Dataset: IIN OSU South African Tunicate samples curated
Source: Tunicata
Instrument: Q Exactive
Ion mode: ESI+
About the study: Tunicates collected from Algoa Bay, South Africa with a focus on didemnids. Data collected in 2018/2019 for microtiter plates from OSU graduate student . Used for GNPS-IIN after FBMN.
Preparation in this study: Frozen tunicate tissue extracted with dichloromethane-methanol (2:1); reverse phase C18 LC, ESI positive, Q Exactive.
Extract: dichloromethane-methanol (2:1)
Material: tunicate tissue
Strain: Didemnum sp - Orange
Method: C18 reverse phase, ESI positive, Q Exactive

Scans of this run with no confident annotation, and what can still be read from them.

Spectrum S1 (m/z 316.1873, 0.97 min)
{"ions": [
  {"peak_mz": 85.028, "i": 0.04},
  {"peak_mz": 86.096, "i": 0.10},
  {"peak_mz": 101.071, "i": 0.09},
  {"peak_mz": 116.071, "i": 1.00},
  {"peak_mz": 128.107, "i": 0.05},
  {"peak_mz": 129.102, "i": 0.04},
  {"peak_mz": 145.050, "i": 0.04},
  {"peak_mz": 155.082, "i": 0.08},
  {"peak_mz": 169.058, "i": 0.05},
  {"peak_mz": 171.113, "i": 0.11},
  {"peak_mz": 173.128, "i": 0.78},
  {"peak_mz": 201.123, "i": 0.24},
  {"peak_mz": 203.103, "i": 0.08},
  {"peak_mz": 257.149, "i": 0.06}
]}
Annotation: [M+H]+ of C14H25N3O5; a weak lead is Val-Thr-Pro, CC(C)C(N)C(=O)NC(C(=O)N1CCCC1C(=O)O)C(C)O or something close to it. Class: Carboxylic acids and derivatives.
Possible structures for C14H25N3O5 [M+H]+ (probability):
- Thr-Val-Pro, CC(C)C(NC(=O)C(N)C(C)O)C(=O)N1CCCC1C(=O)O: 0.29
- Val-Thr-Pro, CC(C)C(N)C(=O)NC(C(=O)N1CCCC1C(=O)O)C(C)O: 0.05
- Leu-Ser-Pro, CC(C)CC(N)C(=O)NC(CO)C(=O)N1CCCC1C(=O)O: 0.04
- Ser-Leu-Pro, CC(C)CC(NC(=O)C(N)CO)C(=O)N1CCCC1C(=O)O: 0.04
- other: 0.58
Peaks:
- 257.149 = C12H21N2O4+ loss of C2H5NO
- 203.103 = C8H15N2O4+
- 201.123 = C9H17N2O3+
- 173.128 = C8H17N2O2+
- 171.113 = C8H15N2O2+
- 155.082 = C7H11N2O2+
- 145.050 = C6H9O4+
- 129.102 = C6H13N2O+
- 128.107 = C7H14NO+
- 116.071 = C5H10NO2+
- 101.071 = C4H9N2O+
- 86.096 = C5H12N+
- 85.028 = C4H5O2+

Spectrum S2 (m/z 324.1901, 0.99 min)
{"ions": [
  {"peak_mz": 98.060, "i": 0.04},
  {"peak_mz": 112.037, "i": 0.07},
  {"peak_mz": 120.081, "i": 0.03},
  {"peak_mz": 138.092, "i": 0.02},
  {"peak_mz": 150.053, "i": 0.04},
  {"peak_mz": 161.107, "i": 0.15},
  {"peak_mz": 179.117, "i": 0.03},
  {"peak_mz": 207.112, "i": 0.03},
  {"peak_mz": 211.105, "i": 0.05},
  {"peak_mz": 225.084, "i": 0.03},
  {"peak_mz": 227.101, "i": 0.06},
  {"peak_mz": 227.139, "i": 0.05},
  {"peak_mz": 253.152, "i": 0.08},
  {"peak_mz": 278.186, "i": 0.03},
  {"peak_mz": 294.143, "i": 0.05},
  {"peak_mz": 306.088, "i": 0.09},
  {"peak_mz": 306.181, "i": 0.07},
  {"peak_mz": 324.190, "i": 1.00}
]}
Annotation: Best ion formula, uncertain: C14H27N3NaO4+. This ion alone may not settle the call.
Peaks:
- 324.190 = C14H27N3NaO4+ (precursor)
- 294.143 = C12H21N3NaO4+ loss of C2H6
- 253.152 = C11H22N2NaO3+ loss of C3H5NO
- 227.139 = C11H19N2O3+ loss of C3H8NNaO
- 227.101 = C8H16N2NaO4+ loss of C6H11N
- 225.084 = C8H14N2NaO4+ loss of C6H13N
- 211.105 = C8H16N2NaO3+
- 207.112 = C11H15N2O2+
- 179.117 = C10H15N2O+
- 161.107 = C10H13N2+
- 150.053 = C6H9NNaO2+
- 138.092 = C8H12NO+
- 120.081 = C8H10N+
- 112.037 = C3H7NNaO2+
- 98.060 = C5H8NO+

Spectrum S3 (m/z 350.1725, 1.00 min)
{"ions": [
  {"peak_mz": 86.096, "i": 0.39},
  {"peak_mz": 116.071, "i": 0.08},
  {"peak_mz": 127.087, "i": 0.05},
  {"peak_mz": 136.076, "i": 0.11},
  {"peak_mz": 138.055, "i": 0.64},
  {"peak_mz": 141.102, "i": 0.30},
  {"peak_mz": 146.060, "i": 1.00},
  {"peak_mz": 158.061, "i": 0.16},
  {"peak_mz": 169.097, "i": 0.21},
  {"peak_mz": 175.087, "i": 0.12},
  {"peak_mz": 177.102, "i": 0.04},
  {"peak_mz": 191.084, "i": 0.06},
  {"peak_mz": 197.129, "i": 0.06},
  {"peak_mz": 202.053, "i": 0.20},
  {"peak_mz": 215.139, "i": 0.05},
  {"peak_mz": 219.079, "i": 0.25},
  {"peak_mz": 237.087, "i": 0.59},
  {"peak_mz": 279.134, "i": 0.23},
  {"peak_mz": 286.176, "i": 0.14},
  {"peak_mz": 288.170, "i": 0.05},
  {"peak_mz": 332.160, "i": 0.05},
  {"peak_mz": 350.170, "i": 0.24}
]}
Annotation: Best ion formula, uncertain: C14H28N3O5S+. A better scan would help confirm this.
Peaks:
- 350.170 = C14H28N3O5S+ (precursor)
- 286.176 = C13H24N3O4+ loss of CH4OS
- 219.079 = C8H15N2O3S+
- 215.139 = C10H19N2O3+
- 202.053 = C8H12NO3S+
- 197.129 = C10H17N2O2+
- 191.084 = C7H15N2O2S+
- 177.102 = C10H13N2O+
- 175.087 = C10H11N2O+
- 169.097 = C8H13N2O2+
- 158.061 = C10H8NO+
- 146.060 = C9H8NO+
- 141.102 = C7H13N2O+
- 138.055 = C7H8NO2+
- 136.076 = C8H10NO+
- 127.087 = C6H11N2O+
- 116.071 = C5H10NO2+
- 86.096 = C5H12N+
